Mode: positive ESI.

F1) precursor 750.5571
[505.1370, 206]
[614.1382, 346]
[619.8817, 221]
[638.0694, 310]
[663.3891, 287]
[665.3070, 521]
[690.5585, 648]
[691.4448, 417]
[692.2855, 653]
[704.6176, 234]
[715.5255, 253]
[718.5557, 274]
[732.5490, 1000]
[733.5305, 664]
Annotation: Precursor loses NH3 to 733.5305, H2O to 732.5490. Eluted at 29.7 min.

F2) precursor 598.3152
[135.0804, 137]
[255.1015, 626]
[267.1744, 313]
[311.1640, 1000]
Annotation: Formula candidates: C37H44NO6+ 0.61. The first would be C37H43NO6 as [M+H]+. Assuming C37H44NO6+: peaks explained: 311.1640 C20H23O3+, 267.1744 C19H23O+, 255.1015 C16H15O3+, 135.0804 C9H11O+. Eluted at 11.5 min.

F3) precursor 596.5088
[97.1009, 67] C7H13+
[111.1166, 61] C8H15+
[117.0909, 57] C6H13O2+
[133.0858, 1000]
[177.1120, 272]
[283.1750, 41] C12H27O7+
[327.2001, 85] C14H31O8+
Annotation: Tentatively CCCCCCCCCCCCCCCCCCOCCOCCOCCOCCOCCOCCOCCO or a related isomer (C32H66O8, [M+NH4]+). Eluted at 12.8 min.
Ranked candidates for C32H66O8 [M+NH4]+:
  0.68 CCCCCCCCCCCCCCCCCCOCCOCCOCCOCCOCCOCCOCCO
  0.32 something else

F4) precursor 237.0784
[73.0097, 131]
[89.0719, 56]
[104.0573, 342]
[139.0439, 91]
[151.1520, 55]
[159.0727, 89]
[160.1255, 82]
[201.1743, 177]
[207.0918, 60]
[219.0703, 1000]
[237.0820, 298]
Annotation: Ion formula probably C12H14ClN2O+. Eluted at 16.5 min.

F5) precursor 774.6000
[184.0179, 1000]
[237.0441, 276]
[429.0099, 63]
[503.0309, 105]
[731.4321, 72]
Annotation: Ion formula probably C43H85NO8P+. This scan alone may not settle the call. Some main peaks are unassigned, so the spectrum may be mixed. Eluted at 21.1 min.

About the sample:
Mass spectrometer: LTQ Velos ETD
Run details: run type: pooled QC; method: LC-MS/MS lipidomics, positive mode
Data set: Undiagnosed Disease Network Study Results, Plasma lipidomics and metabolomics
